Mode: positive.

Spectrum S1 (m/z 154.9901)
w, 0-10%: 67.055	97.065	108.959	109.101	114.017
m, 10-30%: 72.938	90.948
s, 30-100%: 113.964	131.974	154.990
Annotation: Likely inorganic or metal-containing ion. (p = 0.80). tR 370 s.

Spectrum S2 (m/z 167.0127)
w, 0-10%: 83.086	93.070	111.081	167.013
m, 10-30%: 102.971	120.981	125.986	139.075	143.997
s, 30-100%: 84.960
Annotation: Likely inorganic or metal-containing ion. (p = 0.80). tR 353 s.

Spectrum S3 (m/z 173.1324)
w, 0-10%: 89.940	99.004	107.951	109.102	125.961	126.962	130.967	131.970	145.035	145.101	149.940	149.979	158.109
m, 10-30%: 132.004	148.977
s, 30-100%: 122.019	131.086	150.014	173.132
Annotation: Composition C13H17+; not identified further. A better scan would help confirm this. Some main peaks are unassigned, so the spectrum may be mixed. tR 365 s.

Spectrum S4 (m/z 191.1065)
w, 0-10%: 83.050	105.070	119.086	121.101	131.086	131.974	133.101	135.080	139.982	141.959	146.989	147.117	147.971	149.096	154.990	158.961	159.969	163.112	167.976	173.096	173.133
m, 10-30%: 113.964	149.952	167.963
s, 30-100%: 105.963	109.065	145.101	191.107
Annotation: Ion formula probably C12H15O2+. Some main peaks are unassigned, so the spectrum may be mixed. tR 344 s.

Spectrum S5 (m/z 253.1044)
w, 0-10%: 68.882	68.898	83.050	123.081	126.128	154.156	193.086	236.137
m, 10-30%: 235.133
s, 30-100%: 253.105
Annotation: Ion formula probably C11H18NaO5+. A better scan would help confirm this. tR 347 s.

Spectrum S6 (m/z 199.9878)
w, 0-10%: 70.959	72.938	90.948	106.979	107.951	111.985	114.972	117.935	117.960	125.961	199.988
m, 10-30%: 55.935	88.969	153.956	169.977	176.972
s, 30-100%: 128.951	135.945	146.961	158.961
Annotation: Likely inorganic or metal-containing ion. (p = 0.80). tR 350 s.

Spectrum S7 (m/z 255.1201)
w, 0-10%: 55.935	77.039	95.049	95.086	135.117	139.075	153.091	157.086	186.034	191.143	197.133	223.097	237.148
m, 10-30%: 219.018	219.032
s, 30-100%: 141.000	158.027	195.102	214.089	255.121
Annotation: Composition C11H20NaO5+; not identified further. This ion alone may not settle the call. tR 345 s.

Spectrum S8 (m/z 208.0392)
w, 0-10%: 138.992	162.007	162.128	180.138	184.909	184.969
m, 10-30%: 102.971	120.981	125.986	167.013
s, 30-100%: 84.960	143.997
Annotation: Probably not a sample metabolite as such: calcium adduct ion, CaC7H10N3O2+. (p = 0.80). tR 348 s.

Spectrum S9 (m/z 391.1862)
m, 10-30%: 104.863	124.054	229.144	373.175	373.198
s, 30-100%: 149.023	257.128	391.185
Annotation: Ion C20H27N2O6+, likely [M+H]+ of C20H26N2O6; structure open. A better scan would help confirm this. (p = 0.82). tR 350 s.
Peak assignments: 149.023 C8H5O3+ | 229.144 C12H21O4+ (C8H6N2O2 lost) | 257.128 C15H17N2O2+ (C5H10O4 lost) | 391.185 C20H27N2O6+ (precursor)

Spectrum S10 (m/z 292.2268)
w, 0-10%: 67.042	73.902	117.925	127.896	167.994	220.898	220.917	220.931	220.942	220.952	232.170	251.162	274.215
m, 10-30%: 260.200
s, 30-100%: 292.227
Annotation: Ion C18H30NO2+, likely [M+H]+ of C18H29NO2; structure open. tR 360 s.

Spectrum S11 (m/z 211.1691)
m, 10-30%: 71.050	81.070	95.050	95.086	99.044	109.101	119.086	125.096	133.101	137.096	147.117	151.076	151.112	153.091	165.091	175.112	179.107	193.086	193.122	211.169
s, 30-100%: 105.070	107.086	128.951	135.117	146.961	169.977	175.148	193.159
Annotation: Ion C13H23O2+, likely [M+H]+ of C13H22O2; structure open. (p = 0.85). tR 361 s.
Peak assignments: 71.050 C4H7O+ (C9H16O lost) | 81.070 C6H9+ (C7H14O2 lost) | 95.050 C6H7O+ (C7H16O lost) | 95.086 C7H11+ (C6H12O2 lost) | 99.044 C5H7O2+ (C8H16 lost) | 105.070 C8H9+ (C5H14O2 lost) | 107.086 C8H11+ (C5H12O2 lost) | 109.101 C8H13+ (C5H10O2 lost) | 125.096 C8H13O+ (C5H10O lost) | 133.101 C10H13+ (C3H10O2 lost) | 135.117 C10H15+ (C3H8O2 lost) | 137.096 C9H13O+ (C4H10O lost) | 147.117 C11H15+ (C2H8O2 lost) | 151.112 C10H15O+ (C3H8O lost) | 153.091 C9H13O2+ (C4H10 lost) | 175.148 C13H19+ (2 H2O lost) | 193.159 C13H21O+ (H2O lost) | 211.169 C13H23O2+ (precursor)

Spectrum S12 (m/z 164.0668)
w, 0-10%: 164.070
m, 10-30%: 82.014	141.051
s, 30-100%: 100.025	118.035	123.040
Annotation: Probably not a sample metabolite as such: magnesium adduct ion, MgC6H10N3O+. (p = 0.56). tR 353 s.

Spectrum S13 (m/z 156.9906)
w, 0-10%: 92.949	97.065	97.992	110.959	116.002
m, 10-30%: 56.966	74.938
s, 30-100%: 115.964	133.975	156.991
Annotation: Likely inorganic or metal-containing ion. (p = 0.80). tR 365 s.

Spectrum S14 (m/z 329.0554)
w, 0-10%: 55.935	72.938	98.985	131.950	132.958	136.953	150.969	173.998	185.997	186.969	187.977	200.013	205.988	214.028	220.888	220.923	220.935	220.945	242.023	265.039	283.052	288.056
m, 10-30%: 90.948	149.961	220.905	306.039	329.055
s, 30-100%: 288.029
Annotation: Probably not a sample metabolite as such: iron adduct ion, FeC9H22N2O5Cl+. (p = 0.76). tR 354 s.

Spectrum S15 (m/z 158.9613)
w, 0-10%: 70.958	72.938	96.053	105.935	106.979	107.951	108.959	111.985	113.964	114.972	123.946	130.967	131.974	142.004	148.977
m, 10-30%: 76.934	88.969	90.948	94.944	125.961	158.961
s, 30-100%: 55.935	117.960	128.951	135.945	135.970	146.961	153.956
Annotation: Likely inorganic or metal-containing ion. (p = 0.80). tR 356 s.

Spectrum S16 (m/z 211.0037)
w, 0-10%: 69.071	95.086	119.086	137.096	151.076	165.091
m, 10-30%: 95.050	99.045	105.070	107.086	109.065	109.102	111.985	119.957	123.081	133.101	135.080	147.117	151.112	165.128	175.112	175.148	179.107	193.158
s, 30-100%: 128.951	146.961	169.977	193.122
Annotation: Probably not a sample metabolite as such: iron adduct ion, FeC6H9N3O2+. (p = 0.72). tR 364 s.

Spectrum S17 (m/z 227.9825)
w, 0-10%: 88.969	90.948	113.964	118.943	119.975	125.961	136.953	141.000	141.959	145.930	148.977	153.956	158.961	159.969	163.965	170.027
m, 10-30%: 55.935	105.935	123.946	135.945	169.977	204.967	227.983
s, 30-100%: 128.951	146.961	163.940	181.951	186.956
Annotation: Likely inorganic or metal-containing ion. (p = 0.80). tR 347 s.

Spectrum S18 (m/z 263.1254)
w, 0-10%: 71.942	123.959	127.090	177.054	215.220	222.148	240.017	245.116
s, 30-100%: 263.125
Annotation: Ion formula probably C13H20NaO4+. This ion alone may not settle the call. tR 343 s.

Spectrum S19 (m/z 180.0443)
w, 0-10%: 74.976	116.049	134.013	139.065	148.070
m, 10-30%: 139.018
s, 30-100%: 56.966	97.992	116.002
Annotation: Probably not a sample metabolite as such: calcium adduct ion, CaC6H10N3O+. (p = 0.94). tR 339 s.

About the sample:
Source given for the study: environmental samples
Extract: PPL solid-phase extraction
Method: laboratory 8
Material: algae extract
Data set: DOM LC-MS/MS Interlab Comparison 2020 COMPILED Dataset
